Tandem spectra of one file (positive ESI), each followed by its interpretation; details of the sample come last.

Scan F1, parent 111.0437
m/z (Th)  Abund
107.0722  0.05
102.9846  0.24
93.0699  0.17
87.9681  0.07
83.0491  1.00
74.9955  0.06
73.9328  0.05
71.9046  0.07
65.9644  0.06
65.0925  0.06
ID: Ion formula probably C6H7O2+. This ion alone may not settle the call. Estimated probability 0.86. Eluted at 30.1 min.
Annotated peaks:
  83.0491: C5H7O+ (CO lost)

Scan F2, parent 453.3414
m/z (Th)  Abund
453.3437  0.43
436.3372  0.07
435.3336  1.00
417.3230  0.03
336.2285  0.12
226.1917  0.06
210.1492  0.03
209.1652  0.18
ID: [M+H]+ of C24H44N4O4; best candidate, uncertain: O=C1CCCCC(=O)NCCCCCCNC(=O)CCCCC(=O)NCCCCCCN1. Class: Lactams. Estimated probability 0.65. Eluted at 30.2 min.
Annotated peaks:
  209.1652: C12H21N2O+
  226.1917: C12H24N3O+
  336.2285: C18H30N3O3+ (C6H15NO lost)
  435.3336: C24H43N4O3+ (H2O lost)
  453.3437: C24H45N4O4+ precursor
Ranked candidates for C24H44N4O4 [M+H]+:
  O=C1CCCCC(=O)NCCCCCCNC(=O)CCCCC(=O)NCCCCCCN1 (0.65)
  O=C1CCCCCNC(=O)CCCCCNC(=O)CCCCCNC(=O)CCCCCN1 (0.08)
  none of these (0.27)

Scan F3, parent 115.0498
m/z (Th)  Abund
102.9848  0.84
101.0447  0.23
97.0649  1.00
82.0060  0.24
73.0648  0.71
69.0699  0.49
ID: Ion formula probably C4H7N2O2+. Some main peaks are unassigned, so the spectrum may be mixed. Eluted at 30.2 min.

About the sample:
Source given for the study: environmental samples
MS platform: LTQ Orbitrap Velos Pro
Preparation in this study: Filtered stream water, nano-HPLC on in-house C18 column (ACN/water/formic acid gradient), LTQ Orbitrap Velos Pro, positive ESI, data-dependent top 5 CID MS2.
Setting: Alex Branch stream
Time: day 0
Microcosm type: abiotic
Material: stream water
Treatment: DBNPA biocide
Health: hydraulic fracturing impacted
Dataset: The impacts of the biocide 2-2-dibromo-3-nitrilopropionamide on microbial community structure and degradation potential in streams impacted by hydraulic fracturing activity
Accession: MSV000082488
